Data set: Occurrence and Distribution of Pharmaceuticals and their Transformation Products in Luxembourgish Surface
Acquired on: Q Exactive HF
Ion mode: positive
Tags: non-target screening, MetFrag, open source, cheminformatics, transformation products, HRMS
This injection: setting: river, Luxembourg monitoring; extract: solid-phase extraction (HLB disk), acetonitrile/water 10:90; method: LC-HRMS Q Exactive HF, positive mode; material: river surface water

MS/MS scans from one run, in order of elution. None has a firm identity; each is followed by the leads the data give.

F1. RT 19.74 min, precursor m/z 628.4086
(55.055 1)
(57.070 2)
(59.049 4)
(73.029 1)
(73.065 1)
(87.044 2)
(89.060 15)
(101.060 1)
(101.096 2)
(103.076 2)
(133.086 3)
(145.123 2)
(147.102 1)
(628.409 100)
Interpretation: By mass alone: 103.076 C5H11O2+, 101.096 C6H13O+, 101.060 C5H9O2+, 89.060 C4H9O2+, 87.044 C4H7O2+, 73.029 C3H5O2+, 59.049 C3H7O+, 57.070 C4H9+, 55.055 C4H7+. Ranked ion formulas (unconfirmed): C33H58NO10+ 0.14.

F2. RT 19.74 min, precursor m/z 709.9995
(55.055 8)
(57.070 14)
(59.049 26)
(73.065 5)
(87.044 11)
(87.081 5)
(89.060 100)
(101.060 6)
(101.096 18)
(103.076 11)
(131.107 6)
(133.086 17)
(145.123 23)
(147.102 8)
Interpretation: By mass alone: 101.096 C6H13O+, 101.060 C5H9O2+, 89.060 C4H9O2+, 87.044 C4H7O2+, 73.065 C4H9O+, 59.049 C3H7O+, 57.070 C4H9+, 55.055 C4H7+.

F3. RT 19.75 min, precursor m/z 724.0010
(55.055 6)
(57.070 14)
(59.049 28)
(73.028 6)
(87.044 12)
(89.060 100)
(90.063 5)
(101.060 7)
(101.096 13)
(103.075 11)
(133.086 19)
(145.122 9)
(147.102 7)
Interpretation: By mass alone: 89.060 C4H9O2+, 87.044 C4H7O2+, 73.028 C3H5O2+, 59.049 C3H7O+, 57.070 C4H9+, 55.055 C4H7+.

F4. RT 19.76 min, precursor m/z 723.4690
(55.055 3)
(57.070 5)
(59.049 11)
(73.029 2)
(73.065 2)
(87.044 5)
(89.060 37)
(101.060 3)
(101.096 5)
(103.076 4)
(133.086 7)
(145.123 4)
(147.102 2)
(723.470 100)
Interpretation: Ranked ion formulas (unconfirmed): C40H67O11+ 0.52. If right, neutral C40H66O11, [M+H]+. If C40H67O11+: peaks explained: 147.102 C7H15O3+, 145.123 C8H17O2+, 103.076 C5H11O2+, 101.096 C6H13O+, 101.060 C5H9O2+, 87.044 C4H7O2+, 73.065 C4H9O+, 73.029 C3H5O2+, 59.049 C3H7O+, 57.070 C4H9+, 55.055 C4H7+.

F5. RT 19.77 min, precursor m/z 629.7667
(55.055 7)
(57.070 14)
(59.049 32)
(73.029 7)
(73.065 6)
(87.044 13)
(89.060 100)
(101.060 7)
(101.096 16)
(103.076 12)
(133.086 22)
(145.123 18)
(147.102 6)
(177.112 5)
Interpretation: By mass alone: 103.076 C5H11O2+, 101.096 C6H13O+, 101.060 C5H9O2+, 89.060 C4H9O2+, 87.044 C4H7O2+, 73.029 C3H5O2+, 59.049 C3H7O+, 57.070 C4H9+, 55.055 C4H7+.

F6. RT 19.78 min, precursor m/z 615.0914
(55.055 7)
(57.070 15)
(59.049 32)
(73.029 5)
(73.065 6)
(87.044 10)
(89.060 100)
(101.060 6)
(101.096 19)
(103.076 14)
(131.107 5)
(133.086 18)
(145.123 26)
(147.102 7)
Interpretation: By mass alone: 101.096 C6H13O+, 101.060 C5H9O2+, 89.060 C4H9O2+, 87.044 C4H7O2+, 59.049 C3H7O+, 57.070 C4H9+, 55.055 C4H7+. Ranked ion formulas (unconfirmed): C17H27O24+ 0.14.

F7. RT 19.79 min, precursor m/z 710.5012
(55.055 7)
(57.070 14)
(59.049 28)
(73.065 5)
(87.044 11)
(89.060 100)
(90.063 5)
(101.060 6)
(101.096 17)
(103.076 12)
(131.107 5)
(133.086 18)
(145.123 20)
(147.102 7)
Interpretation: By mass alone: 131.107 C7H15O2+, 103.076 C5H11O2+, 101.096 C6H13O+, 101.060 C5H9O2+, 89.060 C4H9O2+, 87.044 C4H7O2+, 59.049 C3H7O+, 57.070 C4H9+, 55.055 C4H7+.

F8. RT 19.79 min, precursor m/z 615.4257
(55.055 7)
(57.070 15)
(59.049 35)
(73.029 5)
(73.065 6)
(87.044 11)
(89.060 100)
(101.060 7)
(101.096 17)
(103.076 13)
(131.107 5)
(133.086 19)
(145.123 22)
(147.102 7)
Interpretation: By mass alone: 103.076 C5H11O2+, 101.096 C6H13O+, 101.060 C5H9O2+, 89.060 C4H9O2+, 87.044 C4H7O2+, 73.029 C3H5O2+, 59.049 C3H7O+, 57.070 C4H9+, 55.055 C4H7+.
